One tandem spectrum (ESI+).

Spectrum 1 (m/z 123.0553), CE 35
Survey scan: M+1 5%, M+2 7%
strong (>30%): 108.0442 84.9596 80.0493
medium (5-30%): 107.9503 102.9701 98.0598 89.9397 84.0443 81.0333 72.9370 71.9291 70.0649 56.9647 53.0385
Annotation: Tentative composition C6H7N2O+. RT 14.0 min.

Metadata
Organism: Homo sapiens
Mass spectrometer: Thermo Orbitrap Fusion Lumos Tribrid
Clinical group: leukemia
Material: pre-infusion CD19 CAR-T cells
Method: reversed-phase positive mode
Sample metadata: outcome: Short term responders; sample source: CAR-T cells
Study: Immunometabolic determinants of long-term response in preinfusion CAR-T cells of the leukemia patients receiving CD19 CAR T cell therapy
